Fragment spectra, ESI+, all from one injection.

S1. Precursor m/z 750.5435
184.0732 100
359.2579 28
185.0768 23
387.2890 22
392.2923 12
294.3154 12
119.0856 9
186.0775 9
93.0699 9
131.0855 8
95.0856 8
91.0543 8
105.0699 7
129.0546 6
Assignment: Ion formula probably C43H77NO7P+. Likely class: Glycerophospholipids. Confidence 0.82. Retention 3487 s.
Fragment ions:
- m/z 387.2890 C25H39O3+
- m/z 359.2579 C23H35O3+
- m/z 294.3154 C20H40N+
- m/z 184.0732 C5H15NO4P+
- m/z 131.0855 C10H11+
- m/z 129.0546 C6H9O3+
- m/z 119.0856 C9H11+
- m/z 105.0699 C8H9+
- m/z 95.0856 C7H11+
- m/z 93.0699 C7H9+
- m/z 91.0543 C7H7+

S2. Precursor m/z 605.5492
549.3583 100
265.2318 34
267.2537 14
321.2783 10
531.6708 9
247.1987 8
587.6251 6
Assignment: Ion formula probably C39H73O4+. Retention 3245 s.

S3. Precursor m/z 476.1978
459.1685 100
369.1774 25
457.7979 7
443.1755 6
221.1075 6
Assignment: Likely siloxane background ion. A better scan would help confirm this. Confidence 0.93. Retention 3383 s.

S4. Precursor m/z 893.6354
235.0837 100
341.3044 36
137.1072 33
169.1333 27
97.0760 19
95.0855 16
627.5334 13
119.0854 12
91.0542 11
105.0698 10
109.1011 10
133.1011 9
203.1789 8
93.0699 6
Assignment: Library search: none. No formula scored well. Small ions: 137.1072 C8H13N2+, 133.1011 C10H13+, 119.0854 C9H11+, 109.1011 C8H13+, 105.0698 C8H9+, 97.0760 C5H9N2+, 95.0855 C7H11+, 93.0699 C7H9+, 91.0542 C7H7+. Retention 3256 s.

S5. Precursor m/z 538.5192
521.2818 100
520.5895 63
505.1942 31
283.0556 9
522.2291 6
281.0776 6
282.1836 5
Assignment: Ion formula probably C34H68NO3+. A better scan would help confirm this. Retention 3441 s.

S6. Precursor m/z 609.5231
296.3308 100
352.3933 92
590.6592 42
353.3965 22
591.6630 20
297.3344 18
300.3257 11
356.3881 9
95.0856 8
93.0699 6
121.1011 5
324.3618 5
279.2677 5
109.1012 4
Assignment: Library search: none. No formula scored well. Small ions: 95.0856 C7H11+, 93.0699 C7H9+. Retention 3428 s.

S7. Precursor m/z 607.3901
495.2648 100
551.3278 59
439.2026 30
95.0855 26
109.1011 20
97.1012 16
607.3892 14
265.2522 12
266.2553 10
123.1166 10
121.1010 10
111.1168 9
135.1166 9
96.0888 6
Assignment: Likely formula C38H55O4P ([M+H]+, ion C38H56O4P+). Confidence 0.81. Retention 3317 s.
Fragment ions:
- m/z 607.3892 precursor
- m/z 551.3278 C34H48O4P+
- m/z 495.2648 C30H40O4P+
- m/z 439.2026 C26H32O4P+
- m/z 265.2522 C18H33O+
- m/z 135.1166 C10H15+
- m/z 123.1166 C9H15+
- m/z 121.1010 C9H13+
- m/z 111.1168 C8H15+
- m/z 109.1011 C8H13+
- m/z 97.1012 C7H13+
- m/z 95.0855 C7H11+
Possible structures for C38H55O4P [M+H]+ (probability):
- CC(C)(C)c1ccc(OP(=O)(Oc2ccc(C(C)(C)C)cc2C(C)(C)C)Oc2ccc(C(C)(C)C)cc2C(C)(C)C)cc1 (in silico) 15%
- (2-tert-butylphenyl) bis(2,4-ditert-butylphenyl) phosphate, CC(C)(C)c1ccc(OP(=O)(Oc2ccccc2C(C)(C)C)Oc2ccc(C(C)(C)C)cc2C(C)(C)C)c(C(C)(C)C)c1 6%
- not listed 79%

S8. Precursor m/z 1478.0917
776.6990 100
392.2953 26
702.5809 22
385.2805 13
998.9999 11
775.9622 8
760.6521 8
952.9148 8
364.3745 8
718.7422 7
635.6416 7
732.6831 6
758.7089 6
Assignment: Ion formula probably C82H156N2NaO14P2+. This ion alone may not settle the call. Much of the strong signal is not assigned to this ion. Retention 3536 s.

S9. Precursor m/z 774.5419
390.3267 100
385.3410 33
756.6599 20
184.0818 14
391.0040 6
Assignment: Composition C45H77NO7P+; not identified further. Likely class: Glycerophospholipids. A better scan would help confirm this. Confidence 0.97. Retention 3410 s.

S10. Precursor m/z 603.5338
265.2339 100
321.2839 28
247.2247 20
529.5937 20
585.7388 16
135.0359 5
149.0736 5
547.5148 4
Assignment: Ion formula probably C39H71O4+. Retention 3451 s.

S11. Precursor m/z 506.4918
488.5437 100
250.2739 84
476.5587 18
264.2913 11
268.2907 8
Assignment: Composition C33H64NO2+; not identified further. A better scan would help confirm this. Much of the strong signal is not assigned to this ion. Retention 3335 s.

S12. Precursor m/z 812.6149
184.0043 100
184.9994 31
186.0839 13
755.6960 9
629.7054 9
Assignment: Composition C46H87NO8P+; not identified further. A better scan would help confirm this. Retention 3490 s.

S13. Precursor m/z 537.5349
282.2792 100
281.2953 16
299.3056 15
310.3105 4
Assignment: Likely formula C34H68N2O2 ([M+H]+, ion C34H69N2O2+). Likely class: Fatty Acyls. Confidence 0.99. Retention 3496 s.
Fragment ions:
- m/z 310.3105 C20H40NO+
- m/z 299.3056 C18H39N2O+
- m/z 282.2792 C18H36NO+
- m/z 281.2953 C18H37N2+
Possible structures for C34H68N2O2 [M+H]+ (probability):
- N-[2-(hexadecanoylamino)ethyl]hexadecanamide, CCCCCCCCCCCCCCCC(=O)NCCNC(=O)CCCCCCCCCCCCCCC 30%
- CCCCCCCCCCCCCCCCCC(=O)NCCNC(=O)CCCCCCCCCCCCC (in silico) 4%
- not listed 66%

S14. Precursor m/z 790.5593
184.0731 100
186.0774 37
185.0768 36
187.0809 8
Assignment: Ion formula probably C42H81NO10P+. A better scan would help confirm this. Confidence 0.72. Retention 3459 s.
Fragment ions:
- m/z 184.0731 C5H15NO4P+

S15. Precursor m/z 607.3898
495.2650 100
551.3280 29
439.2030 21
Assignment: Likely formula C38H55O4P ([M+H]+, ion C38H56O4P+). Likely class: Organic phosphoric acids and derivatives. Confidence 0.87. Retention 3377 s.
Fragment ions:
- m/z 551.3280 C34H48O4P+
- m/z 495.2650 C30H40O4P+
- m/z 439.2030 C26H32O4P+
Possible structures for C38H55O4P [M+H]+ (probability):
- CC(C)(C)c1ccc(OP(=O)(Oc2ccc(C(C)(C)C)cc2C(C)(C)C)Oc2ccc(C(C)(C)C)cc2C(C)(C)C)cc1 (in silico) 16%
- (2-tert-butylphenyl) bis(2,4-ditert-butylphenyl) phosphate, CC(C)(C)c1ccc(OP(=O)(Oc2ccccc2C(C)(C)C)Oc2ccc(C(C)(C)C)cc2C(C)(C)C)c(C(C)(C)C)c1 4%
- not listed 80%

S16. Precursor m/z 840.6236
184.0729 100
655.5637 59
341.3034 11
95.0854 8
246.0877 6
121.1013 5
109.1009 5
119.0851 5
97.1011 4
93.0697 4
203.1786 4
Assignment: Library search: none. No formula scored well. Small ions: 121.1013 C9H13+, 119.0851 C9H11+, 109.1009 C8H13+, 95.0854 C7H11+. Retention 3297 s.

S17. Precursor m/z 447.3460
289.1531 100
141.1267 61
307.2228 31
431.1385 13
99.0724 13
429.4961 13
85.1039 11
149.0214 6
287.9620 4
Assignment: Ion formula probably C28H47O4+. Much of the strong signal is not assigned to this ion. Retention 3492 s.

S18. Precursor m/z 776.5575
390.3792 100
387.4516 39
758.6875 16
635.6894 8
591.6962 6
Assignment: Composition C45H79NO7P+; not identified further. A better scan would help confirm this. Much of the strong signal is not assigned to this ion. Retention 3435 s.

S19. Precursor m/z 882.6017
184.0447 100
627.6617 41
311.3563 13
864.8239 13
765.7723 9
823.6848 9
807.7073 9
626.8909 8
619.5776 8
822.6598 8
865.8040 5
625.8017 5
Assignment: Ion formula probably C52H85NO8P+. Retention 3247 s.

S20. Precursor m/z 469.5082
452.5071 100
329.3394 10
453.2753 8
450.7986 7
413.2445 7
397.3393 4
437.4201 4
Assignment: Ion formula probably C30H65N2O+. A better scan would help confirm this. Confidence 0.78. Retention 3366 s.

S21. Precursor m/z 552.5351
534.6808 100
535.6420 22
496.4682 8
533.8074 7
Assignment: Ion formula probably C35H70NO3+. A better scan would help confirm this. Retention 3510 s.

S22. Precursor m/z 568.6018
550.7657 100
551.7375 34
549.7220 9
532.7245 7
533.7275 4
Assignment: Ion formula probably C37H78NO2+. A better scan would help confirm this. Retention 3499 s.

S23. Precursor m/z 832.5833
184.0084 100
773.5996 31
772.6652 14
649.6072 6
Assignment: Ion formula probably C48H83NO8P+. A better scan would help confirm this. Retention 3296 s.

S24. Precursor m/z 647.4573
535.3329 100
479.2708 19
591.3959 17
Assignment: [M+H]+ of C42H63O3P; probably Irgafos 168, CC(C)(C)c1ccc(OP(Oc2ccc(C(C)(C)C)cc2C(C)(C)C)Oc2ccc(C(C)(C)C)cc2C(C)(C)C)c(C(C)(C)C)c1 or a near isomer. Likely class: Benzene and substituted derivatives. Confidence 0.72. Retention 3440 s.
Fragment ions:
- m/z 591.3959 C38H56O3P+
- m/z 535.3329 C34H48O3P+
- m/z 479.2708 C30H40O3P+
Possible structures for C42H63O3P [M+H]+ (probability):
- Irgafos 168, CC(C)(C)c1ccc(OP(Oc2ccc(C(C)(C)C)cc2C(C)(C)C)Oc2ccc(C(C)(C)C)cc2C(C)(C)C)c(C(C)(C)C)c1 41%
- not listed 59%

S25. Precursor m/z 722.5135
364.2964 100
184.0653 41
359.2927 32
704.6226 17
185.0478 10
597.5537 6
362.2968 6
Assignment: Ion formula probably C41H73NO7P+. A better scan would help confirm this. Confidence 0.63. Retention 3285 s.
Fragment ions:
- m/z 364.2964 C19H43NO3P+
- m/z 359.2927 C24H39O2+

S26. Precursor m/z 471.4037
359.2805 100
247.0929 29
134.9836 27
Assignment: Ion formula probably C28H55O5+. Confidence 0.73. Retention 3263 s.
Fragment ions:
- m/z 359.2805 C20H39O5+

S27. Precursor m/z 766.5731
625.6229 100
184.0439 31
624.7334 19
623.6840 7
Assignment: Ion formula probably C44H81NO7P+. Much of the strong signal is not assigned to this ion. Retention 3275 s.

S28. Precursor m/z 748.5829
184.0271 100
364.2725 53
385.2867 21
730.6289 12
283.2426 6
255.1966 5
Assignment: Ion formula probably C41H83NO8P+. Likely class: Glycerophospholipids. A better scan would help confirm this. Confidence 0.68. Retention 3439 s.
Fragment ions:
- m/z 283.2426 C21H31+
- m/z 255.1966 C15H27O3+
- m/z 184.0271 C8H9O3P+•

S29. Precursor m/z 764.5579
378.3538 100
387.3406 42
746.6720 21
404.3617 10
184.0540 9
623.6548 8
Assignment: Composition C44H79NO7P+; not identified further. A better scan would help confirm this. Much of the strong signal is not assigned to this ion. Retention 3496 s.

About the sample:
Species: Homo sapiens
Mass spectrometer: LTQ Orbitrap Velos
Material: primary lung fibroblasts
Treatment: mock infection (control)
Method: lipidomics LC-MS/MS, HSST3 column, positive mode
Time: 36 h
Title: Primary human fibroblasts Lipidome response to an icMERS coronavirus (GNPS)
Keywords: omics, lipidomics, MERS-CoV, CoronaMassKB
